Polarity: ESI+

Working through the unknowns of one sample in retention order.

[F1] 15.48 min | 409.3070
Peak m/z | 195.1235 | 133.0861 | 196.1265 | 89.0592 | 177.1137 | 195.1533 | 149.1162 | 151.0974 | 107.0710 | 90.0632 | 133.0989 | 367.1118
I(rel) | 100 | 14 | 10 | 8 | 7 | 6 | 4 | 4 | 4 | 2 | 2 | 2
Tentative formulas, best first: C23H41N2O4+ (score 0.12, explains 80%). By mass alone: 89.0592 C4H9O2+.

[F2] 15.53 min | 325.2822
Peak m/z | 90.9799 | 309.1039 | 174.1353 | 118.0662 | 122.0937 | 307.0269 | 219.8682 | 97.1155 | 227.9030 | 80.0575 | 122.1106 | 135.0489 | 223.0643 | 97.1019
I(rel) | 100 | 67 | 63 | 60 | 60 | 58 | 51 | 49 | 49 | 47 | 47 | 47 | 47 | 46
By mass alone: 97.1019 C7H13+.

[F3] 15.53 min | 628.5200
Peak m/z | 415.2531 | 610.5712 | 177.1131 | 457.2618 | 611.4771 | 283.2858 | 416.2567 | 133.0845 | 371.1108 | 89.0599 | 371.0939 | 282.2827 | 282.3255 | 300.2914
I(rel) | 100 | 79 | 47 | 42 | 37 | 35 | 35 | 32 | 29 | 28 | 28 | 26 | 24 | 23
By mass alone: 89.0599 C4H9O2+. Often a marker: 89.0599 (polyethylene glycol unit); isomers are possible.

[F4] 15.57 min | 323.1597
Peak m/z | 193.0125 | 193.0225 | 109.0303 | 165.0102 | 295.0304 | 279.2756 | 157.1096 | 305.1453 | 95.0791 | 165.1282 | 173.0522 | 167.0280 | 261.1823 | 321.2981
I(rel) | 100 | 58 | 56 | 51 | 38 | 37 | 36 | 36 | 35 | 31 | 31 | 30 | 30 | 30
Mass differences fit H2O to 305.1453.

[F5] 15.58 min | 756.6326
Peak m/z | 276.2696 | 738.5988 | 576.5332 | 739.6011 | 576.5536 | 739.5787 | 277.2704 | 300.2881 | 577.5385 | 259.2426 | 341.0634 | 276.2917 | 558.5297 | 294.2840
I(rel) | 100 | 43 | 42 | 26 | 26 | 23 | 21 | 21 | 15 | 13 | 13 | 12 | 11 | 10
Mass differences fit NH3 to 739.6011.

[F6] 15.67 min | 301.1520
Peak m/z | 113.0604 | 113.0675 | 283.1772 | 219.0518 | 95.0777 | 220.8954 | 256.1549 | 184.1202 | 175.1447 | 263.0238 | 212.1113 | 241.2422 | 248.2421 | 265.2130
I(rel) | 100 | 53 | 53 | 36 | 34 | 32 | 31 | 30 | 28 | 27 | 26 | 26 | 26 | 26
Unknown.

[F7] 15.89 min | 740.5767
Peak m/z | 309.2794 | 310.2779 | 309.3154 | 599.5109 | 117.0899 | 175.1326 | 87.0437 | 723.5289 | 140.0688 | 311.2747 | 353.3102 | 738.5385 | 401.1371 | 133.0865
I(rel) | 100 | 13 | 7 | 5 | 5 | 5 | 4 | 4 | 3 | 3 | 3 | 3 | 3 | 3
Tentative formulas, best first: C42H78NO9+ (score 0.28, explains 89%).

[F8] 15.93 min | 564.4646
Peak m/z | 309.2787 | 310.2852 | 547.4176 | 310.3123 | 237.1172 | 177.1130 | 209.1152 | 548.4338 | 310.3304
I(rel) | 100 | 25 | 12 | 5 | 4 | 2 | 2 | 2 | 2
Tentative formulas, best first: C34H62NO5+ (score 0.46, explains 82%).

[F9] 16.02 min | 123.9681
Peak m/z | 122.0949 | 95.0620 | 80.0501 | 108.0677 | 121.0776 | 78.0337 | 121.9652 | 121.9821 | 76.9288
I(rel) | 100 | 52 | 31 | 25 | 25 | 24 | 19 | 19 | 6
Unknown.

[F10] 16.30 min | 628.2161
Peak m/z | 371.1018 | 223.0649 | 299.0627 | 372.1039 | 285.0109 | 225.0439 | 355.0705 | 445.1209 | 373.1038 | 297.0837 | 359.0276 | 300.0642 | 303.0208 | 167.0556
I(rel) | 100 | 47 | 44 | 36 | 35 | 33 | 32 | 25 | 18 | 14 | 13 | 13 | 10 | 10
Likely siloxane background ion.

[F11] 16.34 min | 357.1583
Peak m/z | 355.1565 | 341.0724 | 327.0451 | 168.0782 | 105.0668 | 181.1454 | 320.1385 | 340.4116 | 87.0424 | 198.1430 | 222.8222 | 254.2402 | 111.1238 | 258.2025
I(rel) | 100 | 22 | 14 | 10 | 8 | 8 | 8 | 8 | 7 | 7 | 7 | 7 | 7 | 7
By mass alone: 87.0424 C4H7O2+.

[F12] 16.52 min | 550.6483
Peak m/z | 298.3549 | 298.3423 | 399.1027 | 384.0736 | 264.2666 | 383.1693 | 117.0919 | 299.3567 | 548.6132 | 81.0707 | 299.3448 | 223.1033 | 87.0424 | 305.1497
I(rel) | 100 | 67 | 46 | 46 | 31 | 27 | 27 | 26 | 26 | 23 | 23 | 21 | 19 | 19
By mass alone: 87.0424 C4H7O2+, 81.0707 C6H9+.

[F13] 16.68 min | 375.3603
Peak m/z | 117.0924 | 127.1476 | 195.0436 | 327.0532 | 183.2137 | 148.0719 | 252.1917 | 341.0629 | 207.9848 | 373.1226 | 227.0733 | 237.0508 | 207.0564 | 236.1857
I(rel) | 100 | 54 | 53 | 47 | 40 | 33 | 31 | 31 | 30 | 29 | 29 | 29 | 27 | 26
By mass alone: 127.1476 C9H19+.

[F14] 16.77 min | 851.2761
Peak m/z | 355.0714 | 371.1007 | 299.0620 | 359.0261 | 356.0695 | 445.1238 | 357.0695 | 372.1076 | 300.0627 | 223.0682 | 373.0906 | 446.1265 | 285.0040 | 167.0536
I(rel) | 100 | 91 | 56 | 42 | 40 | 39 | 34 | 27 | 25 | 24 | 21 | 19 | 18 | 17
Likely siloxane background ion.

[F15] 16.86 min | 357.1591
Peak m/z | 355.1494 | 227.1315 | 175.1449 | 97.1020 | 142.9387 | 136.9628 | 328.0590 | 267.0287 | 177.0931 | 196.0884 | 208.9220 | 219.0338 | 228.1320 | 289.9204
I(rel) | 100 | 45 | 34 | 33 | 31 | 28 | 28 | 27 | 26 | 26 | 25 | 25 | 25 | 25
Mass differences fit C6H12O6 to 177.0931. By mass alone: 97.1020 C7H13+.

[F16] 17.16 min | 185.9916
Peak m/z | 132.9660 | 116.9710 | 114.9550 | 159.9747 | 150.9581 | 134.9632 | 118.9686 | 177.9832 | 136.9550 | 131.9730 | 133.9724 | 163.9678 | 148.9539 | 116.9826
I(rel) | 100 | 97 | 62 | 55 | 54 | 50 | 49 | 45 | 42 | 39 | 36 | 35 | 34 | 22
Tentative formulas, best first: C3H8NO4S2+ (score 0.13, explains 39%).

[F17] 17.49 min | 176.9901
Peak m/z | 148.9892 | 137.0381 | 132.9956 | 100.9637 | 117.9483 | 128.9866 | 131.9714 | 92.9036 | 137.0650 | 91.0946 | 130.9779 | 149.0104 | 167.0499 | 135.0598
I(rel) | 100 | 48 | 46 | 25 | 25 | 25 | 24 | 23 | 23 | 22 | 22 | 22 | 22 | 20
Mass differences fit CH4S to 128.9866.

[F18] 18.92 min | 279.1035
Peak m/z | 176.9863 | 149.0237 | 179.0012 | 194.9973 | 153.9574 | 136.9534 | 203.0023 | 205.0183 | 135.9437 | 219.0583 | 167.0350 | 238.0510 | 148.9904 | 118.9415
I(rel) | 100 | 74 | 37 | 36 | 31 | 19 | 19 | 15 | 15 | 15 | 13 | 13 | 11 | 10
Tentative formulas, best first: C10H19N2O5S+ (score 0.10, explains 53%).

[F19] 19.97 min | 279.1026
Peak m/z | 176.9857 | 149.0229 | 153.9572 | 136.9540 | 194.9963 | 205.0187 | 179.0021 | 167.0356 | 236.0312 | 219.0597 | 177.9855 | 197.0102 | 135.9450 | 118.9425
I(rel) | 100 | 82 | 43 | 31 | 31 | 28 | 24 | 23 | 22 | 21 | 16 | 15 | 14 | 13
Likely metal adduct ion.
